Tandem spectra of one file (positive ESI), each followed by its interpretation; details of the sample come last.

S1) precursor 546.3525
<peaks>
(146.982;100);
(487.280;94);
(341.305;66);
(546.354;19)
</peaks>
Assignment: Probably LPC 18:0, C26H54NO7P, as [M+Na]+. Eluted at 527 s.
Fragment ions: 146.982 C2H5NaO4P+; 341.305 C21H41O3+; 487.280 C23H45NaO7P+ (loss of C3H9N); 546.354 C26H54NNaO7P+ precursor

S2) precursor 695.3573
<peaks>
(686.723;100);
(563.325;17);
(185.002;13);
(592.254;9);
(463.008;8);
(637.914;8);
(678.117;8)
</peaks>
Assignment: Tentative composition C35H57N2O8P2+. Another ion of the same compound would help confirm this. Some main peaks are unassigned, so the spectrum may be mixed. Eluted at 478 s.

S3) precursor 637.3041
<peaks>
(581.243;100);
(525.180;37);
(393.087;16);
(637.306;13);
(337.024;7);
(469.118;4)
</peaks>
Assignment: Tentative composition C33H51O8P2+. Another ion of the same compound would help confirm this. Eluted at 477 s.
Fragment ions: 337.024 C11H15O8P2+; 393.087 C15H23O8P2+; 469.118 C21H27O8P2+; 525.180 C25H35O8P2+; 581.243 C29H43O8P2+ (loss of C4H8); 637.306 C33H51O8P2+ precursor

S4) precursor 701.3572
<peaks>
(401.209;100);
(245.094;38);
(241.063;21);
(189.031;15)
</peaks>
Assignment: Tentative composition C35H59O10P2+. Eluted at 515 s.
Fragment ions: 189.031 C7H10O4P+; 241.063 C11H14O4P+; 245.094 C11H18O4P+; 401.209 C20H34O6P+

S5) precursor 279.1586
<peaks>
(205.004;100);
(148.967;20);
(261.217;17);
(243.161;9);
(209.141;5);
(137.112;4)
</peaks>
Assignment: The ion is C16H23O4+. A better scan would help confirm this. Some main peaks are unassigned, so the spectrum may be mixed. Eluted at 502 s.

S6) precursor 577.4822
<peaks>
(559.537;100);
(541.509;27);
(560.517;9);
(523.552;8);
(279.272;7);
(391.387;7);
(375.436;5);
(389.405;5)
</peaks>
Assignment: The ion is C36H65O5+. A better scan would help confirm this. Some main peaks are unassigned, so the spectrum may be mixed. Eluted at 522 s.

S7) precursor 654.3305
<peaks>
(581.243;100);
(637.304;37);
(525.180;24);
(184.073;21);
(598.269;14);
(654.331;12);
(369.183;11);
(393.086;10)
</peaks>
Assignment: Tentative composition C33H54NO8P2+. Eluted at 478 s.
Fragment ions: 184.073 C5H15NO4P+; 369.183 C19H30O5P+; 393.086 C15H23O8P2+; 525.180 C25H35O8P2+; 581.243 C29H43O8P2+ (loss of C4H11N); 598.269 C29H46NO8P2+ (loss of C4H8); 637.304 C33H51O8P2+ (loss of NH3); 654.331 C33H54NO8P2+ precursor

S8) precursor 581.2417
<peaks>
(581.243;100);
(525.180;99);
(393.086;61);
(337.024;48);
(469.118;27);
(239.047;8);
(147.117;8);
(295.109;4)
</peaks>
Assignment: Ranked ion formulas (unconfirmed): C29H43O8P2+ (score 0.24, explains 100%). Losses from the precursor: C4H8 to 525.180. Small ions: 147.117 C11H15+. Eluted at 482 s.

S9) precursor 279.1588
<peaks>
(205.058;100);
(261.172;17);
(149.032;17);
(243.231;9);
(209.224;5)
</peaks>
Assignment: The ion is C16H23O4+. A better scan would help confirm this. Some main peaks are unassigned, so the spectrum may be mixed. Eluted at 526 s.

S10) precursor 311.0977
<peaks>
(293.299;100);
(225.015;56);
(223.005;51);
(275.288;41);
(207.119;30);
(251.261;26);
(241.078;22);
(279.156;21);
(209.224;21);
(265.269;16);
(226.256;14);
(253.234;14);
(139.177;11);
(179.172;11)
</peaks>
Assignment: Reads as siloxane background ion. A better scan would help confirm this. Eluted at 509 s.

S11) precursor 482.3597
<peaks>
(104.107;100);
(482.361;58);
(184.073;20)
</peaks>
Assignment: Probably LPC O-16:0, C24H52NO6P, as [M+H]+. Eluted at 497 s.
Fragment ions: 104.107 C5H14NO+; 184.073 C5H15NO4P+; 482.361 C24H53NO6P+ precursor

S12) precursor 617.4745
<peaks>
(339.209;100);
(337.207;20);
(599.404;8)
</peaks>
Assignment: Tentative composition C36H66NaO6+. A better scan would help confirm this. Eluted at 523 s.

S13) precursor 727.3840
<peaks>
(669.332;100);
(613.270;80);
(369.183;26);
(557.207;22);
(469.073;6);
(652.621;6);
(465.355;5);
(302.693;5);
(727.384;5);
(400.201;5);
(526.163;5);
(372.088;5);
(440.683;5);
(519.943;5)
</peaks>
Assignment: Ranked ion formulas (unconfirmed): C32H59N2O16+ (score 0.10, explains 59%). Eluted at 494 s.

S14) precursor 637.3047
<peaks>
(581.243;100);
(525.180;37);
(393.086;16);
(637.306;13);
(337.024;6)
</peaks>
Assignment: Tentatively CC(C)(C)c1ccc(OP2(=O)OCC3(CO2)COP(=O)(Oc2ccc(C(C)(C)C)cc2C(C)(C)C)OC3)c(C(C)(C)C)c1 (C33H50O8P2, [M+H]+). A better scan would help confirm this. Eluted at 507 s.
Chance of each structure for C33H50O8P2 [M+H]+: CC(C)(C)c1ccc(OP2(=O)OCC3(CO2)COP(=O)(Oc2ccc(C(C)(C)C)cc2C(C)(C)C)OC3)c(C(C)(C)C)c1 (0.59); not listed (0.41)
Fragment ions: 337.024 C11H15O8P2+; 393.086 C15H23O8P2+; 525.180 C25H35O8P2+; 581.243 C29H43O8P2+ (loss of C4H8); 637.306 C33H51O8P2+ precursor

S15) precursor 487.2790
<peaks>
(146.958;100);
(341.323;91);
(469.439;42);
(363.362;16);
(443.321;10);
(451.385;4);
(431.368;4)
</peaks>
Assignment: Tentative composition C23H45NaO7P+. A better scan would help confirm this. Some main peaks are unassigned, so the spectrum may be mixed. Eluted at 533 s.

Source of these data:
Species: Homo sapiens
Acquired on: LTQ Velos ETD
Clinical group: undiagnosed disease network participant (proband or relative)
Method: LC-MS/MS lipidomics, positive mode
Material: blood plasma
Dataset: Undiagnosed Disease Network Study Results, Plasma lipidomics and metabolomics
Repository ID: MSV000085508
